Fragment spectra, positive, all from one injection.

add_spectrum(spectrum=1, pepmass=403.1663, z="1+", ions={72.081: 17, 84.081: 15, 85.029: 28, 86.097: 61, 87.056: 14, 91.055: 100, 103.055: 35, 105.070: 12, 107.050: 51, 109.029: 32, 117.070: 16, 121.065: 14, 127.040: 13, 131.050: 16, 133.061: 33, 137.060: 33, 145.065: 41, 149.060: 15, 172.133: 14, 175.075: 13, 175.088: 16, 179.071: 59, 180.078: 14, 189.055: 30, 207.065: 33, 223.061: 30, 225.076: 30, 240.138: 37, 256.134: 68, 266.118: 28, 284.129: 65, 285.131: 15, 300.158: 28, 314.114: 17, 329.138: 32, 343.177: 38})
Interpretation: By mass alone: 145.065 C10H9O+, 109.029 C6H5O2+, 107.050 C7H7O+, 103.055 C8H7+, 91.055 C7H7+, 86.097 C5H12N+, 85.029 C4H5O2+, 72.081 C4H10N+. Commonly read as 91.055 (benzyl or tropylium), 86.097 (leucine or isoleucine immonium), though other structures fit. Retention time: 8.8 min.

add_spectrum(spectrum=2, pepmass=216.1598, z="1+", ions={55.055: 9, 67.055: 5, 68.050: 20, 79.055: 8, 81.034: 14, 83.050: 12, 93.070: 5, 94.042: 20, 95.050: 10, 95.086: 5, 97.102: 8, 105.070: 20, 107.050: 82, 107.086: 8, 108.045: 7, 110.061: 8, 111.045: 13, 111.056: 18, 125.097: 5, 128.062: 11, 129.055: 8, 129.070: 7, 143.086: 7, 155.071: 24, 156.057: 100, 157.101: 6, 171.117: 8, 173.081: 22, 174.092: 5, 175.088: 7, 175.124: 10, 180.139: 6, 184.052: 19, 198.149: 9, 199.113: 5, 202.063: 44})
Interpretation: Ion C11H22NO3+, likely [M+H]+ of C11H21NO3; structure open. Much of the strong signal is not assigned to this ion. Retention time: 8.6 min.

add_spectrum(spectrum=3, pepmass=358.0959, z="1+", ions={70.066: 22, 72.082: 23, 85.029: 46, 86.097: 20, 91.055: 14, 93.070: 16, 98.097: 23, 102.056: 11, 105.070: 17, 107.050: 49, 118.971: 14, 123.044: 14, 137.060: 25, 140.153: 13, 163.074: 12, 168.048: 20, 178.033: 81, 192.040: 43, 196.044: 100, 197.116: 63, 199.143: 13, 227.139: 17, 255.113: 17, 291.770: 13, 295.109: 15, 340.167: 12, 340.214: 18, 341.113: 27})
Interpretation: Precursor loses C6H10O5 to 196.044, C6H12O6 to 178.033. By mass alone: 107.050 C7H7O+, 105.070 C8H9+, 98.097 C6H12N+, 93.070 C7H9+, 86.097 C5H12N+, 85.029 C4H5O2+, 72.082 C4H10N+, 70.066 C4H8N+. Commonly read as 86.097 (leucine or isoleucine immonium), 70.066 (proline immonium), though other structures fit. Retention time: 8.7 min.

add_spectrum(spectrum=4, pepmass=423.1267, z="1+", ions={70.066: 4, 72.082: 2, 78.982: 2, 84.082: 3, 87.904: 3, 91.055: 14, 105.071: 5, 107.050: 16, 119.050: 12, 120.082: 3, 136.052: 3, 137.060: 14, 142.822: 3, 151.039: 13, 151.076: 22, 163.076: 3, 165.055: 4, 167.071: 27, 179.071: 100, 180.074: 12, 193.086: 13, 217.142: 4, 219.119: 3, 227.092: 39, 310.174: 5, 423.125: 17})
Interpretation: By mass alone: 151.039 C8H7O3+, 107.050 C7H7O+, 91.055 C7H7+. Retention time: 8.7 min.

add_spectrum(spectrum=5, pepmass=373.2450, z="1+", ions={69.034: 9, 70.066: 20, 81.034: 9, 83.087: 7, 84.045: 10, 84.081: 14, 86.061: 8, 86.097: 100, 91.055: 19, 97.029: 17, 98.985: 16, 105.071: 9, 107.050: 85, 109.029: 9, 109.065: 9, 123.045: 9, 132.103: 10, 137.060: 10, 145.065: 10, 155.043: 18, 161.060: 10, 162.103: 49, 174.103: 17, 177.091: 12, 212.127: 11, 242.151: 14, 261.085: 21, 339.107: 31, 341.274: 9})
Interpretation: By mass alone: 162.103 C9H12N3+, 132.103 C6H14NO2+, 107.050 C7H7O+, 97.029 C5H5O2+, 91.055 C7H7+, 86.097 C5H12N+, 84.081 C5H10N+, 70.066 C4H8N+. Commonly read as 91.055 (benzyl or tropylium), 86.097 (leucine or isoleucine immonium), 70.066 (proline immonium), though other structures fit. Candidate ion formulas, none certain: C17H33N4O5+ 0.24. Retention time: 8.7 min.

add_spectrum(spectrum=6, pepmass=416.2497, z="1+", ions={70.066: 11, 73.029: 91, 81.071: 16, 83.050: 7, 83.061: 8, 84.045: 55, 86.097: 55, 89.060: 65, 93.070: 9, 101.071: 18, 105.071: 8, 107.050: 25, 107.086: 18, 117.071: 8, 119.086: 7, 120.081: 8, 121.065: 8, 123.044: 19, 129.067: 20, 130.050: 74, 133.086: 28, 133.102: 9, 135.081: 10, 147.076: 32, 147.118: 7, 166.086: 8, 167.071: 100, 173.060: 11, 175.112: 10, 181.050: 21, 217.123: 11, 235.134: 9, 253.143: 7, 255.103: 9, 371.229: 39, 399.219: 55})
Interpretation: Precursor loses CH3NO to 371.229. Composition C17H38NO10+; not identified further. This scan alone may not settle the call. (p = 0.91). Retention time: 8.9 min.

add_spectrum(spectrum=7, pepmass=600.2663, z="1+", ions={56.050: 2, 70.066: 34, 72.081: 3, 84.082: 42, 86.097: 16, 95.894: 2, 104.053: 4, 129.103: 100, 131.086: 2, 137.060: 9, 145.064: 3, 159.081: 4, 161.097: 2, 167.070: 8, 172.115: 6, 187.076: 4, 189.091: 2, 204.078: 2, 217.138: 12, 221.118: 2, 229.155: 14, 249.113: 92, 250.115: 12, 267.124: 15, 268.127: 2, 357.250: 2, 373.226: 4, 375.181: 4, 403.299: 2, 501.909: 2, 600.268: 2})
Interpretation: Composition C28H42NO13+; not identified further. Class: Lignan glycosides. (p = 1.00). Retention time: 8.6 min.

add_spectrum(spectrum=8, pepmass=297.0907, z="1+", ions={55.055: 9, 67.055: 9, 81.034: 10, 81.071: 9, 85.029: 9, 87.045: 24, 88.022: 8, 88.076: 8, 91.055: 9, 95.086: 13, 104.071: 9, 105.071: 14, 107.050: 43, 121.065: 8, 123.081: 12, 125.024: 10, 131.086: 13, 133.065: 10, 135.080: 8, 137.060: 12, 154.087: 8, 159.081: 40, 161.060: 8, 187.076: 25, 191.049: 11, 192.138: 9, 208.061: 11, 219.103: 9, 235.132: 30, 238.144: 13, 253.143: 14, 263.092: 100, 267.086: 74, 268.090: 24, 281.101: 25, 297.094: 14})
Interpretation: By mass alone: 159.081 C11H11O+, 131.086 C10H11+, 125.024 C6H5O3+, 123.081 C8H11O+, 107.050 C7H7O+, 105.071 C8H9+, 95.086 C7H11+, 87.045 C4H7O2+. Retention time: 8.7 min.

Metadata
Source: Cyrtopodium glutiniferum
Mass spectrometer: Q Exactive Plus
Preparation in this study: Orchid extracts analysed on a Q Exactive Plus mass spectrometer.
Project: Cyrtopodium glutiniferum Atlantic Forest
